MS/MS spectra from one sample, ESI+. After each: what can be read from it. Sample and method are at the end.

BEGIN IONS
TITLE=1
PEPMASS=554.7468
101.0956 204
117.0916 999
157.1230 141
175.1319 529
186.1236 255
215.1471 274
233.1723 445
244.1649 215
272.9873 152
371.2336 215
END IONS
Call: Fragments with one fitting formula: 157.1230 C9H17O2+, 117.0916 C6H13O2+. No confident formula. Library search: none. Retention 8.9 min.

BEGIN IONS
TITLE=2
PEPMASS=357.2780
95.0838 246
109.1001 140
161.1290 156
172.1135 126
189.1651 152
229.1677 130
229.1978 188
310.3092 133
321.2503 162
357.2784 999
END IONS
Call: Ion formula probably C24H37O2+. Retention 8.9 min.

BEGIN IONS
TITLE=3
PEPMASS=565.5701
175.1302 212
233.1801 145
281.2966 206
282.2778 568 C18H36NO+
299.3002 166
300.3058 125
310.3115 999 C20H40NO+
311.3108 138
327.3314 176
565.5651 795 C36H73N2O2+ (precursor)
END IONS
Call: Ion formula probably C36H73N2O2+. This scan alone may not settle the call. Confidence 0.84. Retention 8.9 min.
Candidates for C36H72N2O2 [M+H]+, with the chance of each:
  N-[2-(hexadecanoylamino)ethyl]octadecanamide, CCCCCCCCCCCCCCCCCC(=O)NCCNC(=O)CCCCCCCCCCCCCCC, p=22%
  N-[4-(hexadecanoylamino)butyl]hexadecanamide, CCCCCCCCCCCCCCCC(=O)NCCCCNC(=O)CCCCCCCCCCCCCCC, p=13%
  none of these, p=65%

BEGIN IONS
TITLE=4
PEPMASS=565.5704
117.0895 366 C6H13O2+
175.1306 214
281.2914 162
282.2789 999 C18H36NO+
283.2816 410
300.2899 214 C18H38NO2+
309.3282 231
310.3087 866 C20H40NO+
563.3315 174
565.5623 660 C36H73N2O2+ (precursor)
END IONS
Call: [M+H]+ of C36H72N2O2; probably N-[2-(hexadecanoylamino)ethyl]octadecanamide, CCCCCCCCCCCCCCCCCC(=O)NCCNC(=O)CCCCCCCCCCCCCCC or a near isomer. Class: Fatty Acyls. This scan alone may not settle the call. Confidence 0.73. Retention 8.9 min.
Candidates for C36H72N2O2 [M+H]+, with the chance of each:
  N-[2-(hexadecanoylamino)ethyl]octadecanamide, CCCCCCCCCCCCCCCCCC(=O)NCCNC(=O)CCCCCCCCCCCCCCC, p=73%
  none of these, p=27%

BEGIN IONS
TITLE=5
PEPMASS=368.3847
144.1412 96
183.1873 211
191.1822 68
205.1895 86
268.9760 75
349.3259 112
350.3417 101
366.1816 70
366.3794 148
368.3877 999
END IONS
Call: Ion formula probably C24H50NO+. This scan alone may not settle the call. Retention 8.9 min.

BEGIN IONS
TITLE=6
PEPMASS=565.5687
117.0919 343 C6H13O2+
175.1307 302
281.2941 150 C18H37N2+
282.2802 773 C18H36NO+
283.2808 311
299.3040 143 C18H39N2O+
310.3103 831 C20H40NO+
311.3113 268
327.3345 161 C20H43N2O+
565.5675 999 C36H73N2O2+ (precursor)
END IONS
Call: Ion formula probably C36H73N2O2+. This scan alone may not settle the call. Confidence 0.84. Retention 8.9 min.
Candidates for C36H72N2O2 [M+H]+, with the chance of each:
  N-[2-(hexadecanoylamino)ethyl]octadecanamide, CCCCCCCCCCCCCCCCCC(=O)NCCNC(=O)CCCCCCCCCCCCCCC, p=22%
  N-[4-(hexadecanoylamino)butyl]hexadecanamide, CCCCCCCCCCCCCCCC(=O)NCCCCNC(=O)CCCCCCCCCCCCCCC, p=13%
  none of these, p=65%

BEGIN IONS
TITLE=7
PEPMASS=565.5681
117.0891 350
175.1330 266
281.2932 147 C18H37N2+
282.2800 661 C18H36NO+
283.2840 163
299.3036 229 C18H39N2O+
310.3091 504 C20H40NO+
311.3130 159
327.3353 114 C20H43N2O+
565.5669 999 C36H73N2O2+ (precursor)
END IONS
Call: [M+H]+ of C36H72N2O2; probably N-[2-(hexadecanoylamino)ethyl]octadecanamide, CCCCCCCCCCCCCCCCCC(=O)NCCNC(=O)CCCCCCCCCCCCCCC or a near isomer. Class: Fatty Acyls. Confidence 0.76. Retention 9.0 min.
Candidates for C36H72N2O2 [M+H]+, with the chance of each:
  N-[2-(hexadecanoylamino)ethyl]octadecanamide, CCCCCCCCCCCCCCCCCC(=O)NCCNC(=O)CCCCCCCCCCCCCCC, p=76%
  none of these, p=24%

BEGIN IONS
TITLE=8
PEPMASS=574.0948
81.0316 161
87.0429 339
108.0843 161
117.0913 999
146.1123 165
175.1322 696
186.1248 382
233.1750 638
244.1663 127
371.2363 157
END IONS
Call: Fragments with one fitting formula: 117.0913 C6H13O2+, 87.0429 C4H7O2+. No confident formula. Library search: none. Retention 9.0 min.

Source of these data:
Species: Homo sapiens
Acquired on: maXis impact HD
Study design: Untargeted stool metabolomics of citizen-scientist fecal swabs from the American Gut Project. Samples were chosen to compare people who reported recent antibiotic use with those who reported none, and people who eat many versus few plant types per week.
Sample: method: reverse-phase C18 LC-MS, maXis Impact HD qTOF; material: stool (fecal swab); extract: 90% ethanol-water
Title: American Gut Phase 1 - Metabolomics
Repository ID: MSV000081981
